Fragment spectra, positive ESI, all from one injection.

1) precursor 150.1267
strong (>30%): 134.0968 [C9H12N+] 135.1041
medium (5-30%): 91.9894 94.0623 120.0276 120.0779 121.0866 122.0968 [C8H12N+] 124.0263 135.1357 136.1076 137.0464 137.0906 150.1254 [precursor]
weak (<5%): 106.9028 122.0089 137.1442
Result: Best ion formula, uncertain: C10H16N+. A better scan would help confirm this. Confidence 0.70. It comes off at 3.2 min.

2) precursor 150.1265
strong (>30%): 134.0970 [C9H12N+] 135.1046
medium (5-30%): 106.0661 [C7H8N+] 117.0693 120.0797 [C8H10N+] 136.1061 150.1264 [precursor]
weak (<5%): 107.0736 107.0880 108.0788 115.0546 132.0808 134.9437 137.1093
Result: Best ion formula, uncertain: C10H16N+. A better scan would help confirm this. Confidence 0.84. It comes off at 3.8 min.

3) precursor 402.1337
strong (>30%): 174.0545 [C10H8NO2+]
medium (5-30%): 107.0491 [C7H7O+ hydroxybenzyl] 121.0253 131.0488 [C9H7O+] 145.0989 [C11H13+] 146.0605 [C9H8NO+] 175.0593 223.0747 [C15H11O2+] 225.0898 [C15H13O2+] 226.0892 238.0338 250.0833 268.0942 [C16H14NO3+ from *N1CC(c2ccc(O)cc2)=C(c2ccc(O)cc2)C1=O] 326.2077
weak (<5%): 177.8383 210.0722 240.0976 282.9110
Result: Likely Neolamellarin b, O=C(Cc1ccc(O)cc1)N1CC(c2ccc(O)cc2)=C(c2ccc(O)cc2)C1=O (C24H19NO5, [M+H]+). Confidence 0.71. It comes off at 3.8 min.
Ranked candidates for C24H19NO5 [M+H]+: Neolamellarin b, O=C(Cc1ccc(O)cc1)N1CC(c2ccc(O)cc2)=C(c2ccc(O)cc2)C1=O, p=71%; not listed, p=29%

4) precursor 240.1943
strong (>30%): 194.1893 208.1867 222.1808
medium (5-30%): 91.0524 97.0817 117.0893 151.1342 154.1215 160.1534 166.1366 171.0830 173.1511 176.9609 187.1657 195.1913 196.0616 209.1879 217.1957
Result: Best ion formula, uncertain: C14H26NO2+. A better scan would help confirm this. It comes off at 4.0 min.

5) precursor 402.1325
strong (>30%): 174.0542 [C10H8NO2+] 268.0946 [C16H14NO3+]
medium (5-30%): 107.0456 111.0429 [C6H7O2+] 119.0506 [C8H7O+] 131.0500 [C9H7O+] 165.1380 175.0608 [C7H11O5+] 208.1180 214.8759 215.1239 223.0769 [C15H11O2+] 225.0884 [C15H13O2+] 240.1002 [C15H14NO2+] 251.0696 [C16H11O3+] 272.0443 278.9115 290.8931
Result: Best ion formula, uncertain: C24H20NO5+. Confidence 0.57. It comes off at 4.1 min.
Ranked candidates for C24H19NO5 [M+H]+: Neolamellarin b, O=C(Cc1ccc(O)cc1)N1CC(c2ccc(O)cc2)=C(c2ccc(O)cc2)C1=O, p=45%; not listed, p=55%

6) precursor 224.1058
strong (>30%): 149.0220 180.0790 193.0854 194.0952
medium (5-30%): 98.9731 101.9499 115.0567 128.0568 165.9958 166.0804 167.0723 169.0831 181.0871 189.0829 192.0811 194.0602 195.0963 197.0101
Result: Best ion formula, uncertain: C15H14NO+. A better scan would help confirm this. Much of the strong signal is not assigned to this ion. It comes off at 4.7 min.

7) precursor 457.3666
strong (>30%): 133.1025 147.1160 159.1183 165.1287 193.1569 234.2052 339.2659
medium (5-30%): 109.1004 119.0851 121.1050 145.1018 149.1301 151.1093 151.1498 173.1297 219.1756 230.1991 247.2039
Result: Best ion formula, uncertain: C30H49O3+. It comes off at 6.0 min.

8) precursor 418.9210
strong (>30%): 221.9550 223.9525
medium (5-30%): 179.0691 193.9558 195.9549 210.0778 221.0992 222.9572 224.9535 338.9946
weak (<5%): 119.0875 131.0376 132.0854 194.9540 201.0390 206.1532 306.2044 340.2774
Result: Likely inorganic or metal-containing ion. A better scan would help confirm this. Confidence 0.78. It comes off at 6.0 min.

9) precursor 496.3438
strong (>30%): 184.0719 [C5H15NO4P+]
medium (5-30%): 104.0698 [C4H10NO2+] 104.1088 119.0882 123.1170 [C9H15+] 147.0903 150.0662 161.1346 168.0774 [C5H15NO3P+] 186.0817 236.1453 [C17H18N+] 237.1637 [C18H21+] 240.2388 257.2466 [C16H33O2+] 289.1339 313.2704 [C19H37O3+] 407.2734 [C24H40O3P+] 408.2720
Result: Best ion formula, uncertain: C24H51NO7P+. Confidence 0.66. It comes off at 6.2 min.

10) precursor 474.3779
strong (>30%): 236.1497 [C10H22NO5+] 474.3806 [precursor]
medium (5-30%): 98.0626 104.1085 [C5H14NO+] 113.1246 119.0849 [C9H11+] 135.0015 144.1089 163.1442 190.0420 197.1192 203.0561 [C8H11O6+] 232.0385 237.1482 [C14H21O3+] 303.8618 307.1665 313.2738 [C19H37O3+] 380.1842
Result: Best ion formula, uncertain: C26H52NO6+. A better scan would help confirm this. Confidence 0.71. It comes off at 6.5 min.

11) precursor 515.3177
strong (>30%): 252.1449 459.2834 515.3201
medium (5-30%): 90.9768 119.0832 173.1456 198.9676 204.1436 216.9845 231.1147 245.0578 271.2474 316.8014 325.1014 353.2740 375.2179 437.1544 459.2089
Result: Best ion formula, uncertain: C25H48NaO9+. This ion alone may not settle the call. Much of the strong signal is not assigned to this ion. It comes off at 6.6 min.

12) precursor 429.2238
strong (>30%): 369.2051 429.2271 [precursor]
medium (5-30%): 370.2064
weak (<5%): 106.9316 107.0530 121.0655 [C8H9O+] 131.0855 [C10H11+] 137.1292 152.9477 168.9551 207.1116 291.2226 307.1943 348.2052 363.2866 367.2232 [C22H32NaO3+] 383.1390 427.0069
Result: Best ion formula, uncertain: C23H34NaO6+. Confidence 0.87. It comes off at 6.7 min.

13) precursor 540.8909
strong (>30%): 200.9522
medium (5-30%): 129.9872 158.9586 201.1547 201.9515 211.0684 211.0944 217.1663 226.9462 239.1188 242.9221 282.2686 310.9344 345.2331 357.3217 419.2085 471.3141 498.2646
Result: Likely inorganic or metal-containing ion. A better scan would help confirm this. Confidence 0.71. It comes off at 8.8 min.

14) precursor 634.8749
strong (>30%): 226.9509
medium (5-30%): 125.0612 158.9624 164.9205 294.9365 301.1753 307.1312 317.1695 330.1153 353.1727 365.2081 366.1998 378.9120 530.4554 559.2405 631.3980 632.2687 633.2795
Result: Likely inorganic or metal-containing ion. A better scan would help confirm this. Confidence 0.76. It comes off at 8.9 min.

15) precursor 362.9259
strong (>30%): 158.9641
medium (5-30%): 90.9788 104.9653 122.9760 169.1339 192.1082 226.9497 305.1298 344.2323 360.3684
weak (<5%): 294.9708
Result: Likely inorganic or metal-containing ion. Confidence 0.80. It comes off at 9.1 min.

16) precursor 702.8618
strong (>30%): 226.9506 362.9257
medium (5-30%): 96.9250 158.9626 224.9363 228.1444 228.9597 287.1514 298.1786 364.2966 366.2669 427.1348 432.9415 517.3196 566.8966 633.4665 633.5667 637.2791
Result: Reads as salt cluster ion (C7H14O21P2Na9+). A better scan would help confirm this. Confidence 0.78. It comes off at 9.2 min.

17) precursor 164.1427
strong (>30%): 134.0958 [C9H12N+] 135.1053 164.1411 [precursor]
medium (5-30%): 105.0569 107.0724 118.0625 118.9703 119.0702 120.0843 121.0896 135.9164 148.1136 149.1177
Result: Likely formula C11H17N ([M+H]+, ion C11H18N+). Confidence 0.86. It comes off at 9.2 min.

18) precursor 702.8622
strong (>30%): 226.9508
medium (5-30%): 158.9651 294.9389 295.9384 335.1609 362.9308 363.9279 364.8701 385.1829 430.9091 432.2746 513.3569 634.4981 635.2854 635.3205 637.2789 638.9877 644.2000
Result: Reads as salt cluster ion (C7H14O21P2Na9+). A better scan would help confirm this. Confidence 0.77. It comes off at 9.3 min.

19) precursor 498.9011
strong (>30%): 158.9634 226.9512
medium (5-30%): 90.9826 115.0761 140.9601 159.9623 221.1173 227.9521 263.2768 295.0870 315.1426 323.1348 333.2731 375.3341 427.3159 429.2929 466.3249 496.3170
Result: Likely inorganic or metal-containing ion. A better scan would help confirm this. Confidence 0.73. It comes off at 9.3 min.

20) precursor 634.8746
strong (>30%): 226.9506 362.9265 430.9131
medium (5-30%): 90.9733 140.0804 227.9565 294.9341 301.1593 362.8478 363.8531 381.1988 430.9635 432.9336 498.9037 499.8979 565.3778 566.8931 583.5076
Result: Likely inorganic or metal-containing ion. Confidence 0.80. It comes off at 9.5 min.

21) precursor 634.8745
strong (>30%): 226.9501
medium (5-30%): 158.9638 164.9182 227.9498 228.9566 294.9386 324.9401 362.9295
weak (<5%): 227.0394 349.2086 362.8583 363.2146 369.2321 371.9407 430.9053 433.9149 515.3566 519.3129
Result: Likely inorganic or metal-containing ion. Confidence 0.80. It comes off at 9.6 min.

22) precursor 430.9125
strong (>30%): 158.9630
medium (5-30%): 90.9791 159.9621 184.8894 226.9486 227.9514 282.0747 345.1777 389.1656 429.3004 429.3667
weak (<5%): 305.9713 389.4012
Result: Likely inorganic or metal-containing ion. Confidence 0.80. It comes off at 9.6 min.

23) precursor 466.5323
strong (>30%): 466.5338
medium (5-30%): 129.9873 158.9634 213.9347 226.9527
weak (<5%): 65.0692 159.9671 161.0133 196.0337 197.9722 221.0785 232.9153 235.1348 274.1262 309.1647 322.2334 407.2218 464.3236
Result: Best ion formula, uncertain: C32H68N+. A better scan would help confirm this. It comes off at 9.6 min.

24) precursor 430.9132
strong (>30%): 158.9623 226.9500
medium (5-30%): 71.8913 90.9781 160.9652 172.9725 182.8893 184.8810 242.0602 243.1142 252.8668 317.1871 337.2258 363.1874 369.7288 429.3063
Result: Likely inorganic or metal-containing ion. Confidence 0.80. It comes off at 9.7 min.

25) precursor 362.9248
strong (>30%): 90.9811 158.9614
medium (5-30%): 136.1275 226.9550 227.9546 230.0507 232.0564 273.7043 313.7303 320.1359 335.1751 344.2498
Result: Reads as salt cluster ion (C5H5O10Na6+). Confidence 0.97. It comes off at 9.8 min.

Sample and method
Source given for the study: Scleractinia
Mass spectrometer: maXis
Preparation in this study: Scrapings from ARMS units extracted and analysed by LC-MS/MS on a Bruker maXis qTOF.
Method: maXis qTOF LC-MS
Setting: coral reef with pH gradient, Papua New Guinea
Material: ARMS unit scrapings
Title: Papua New Guinea pH gradient ARMS
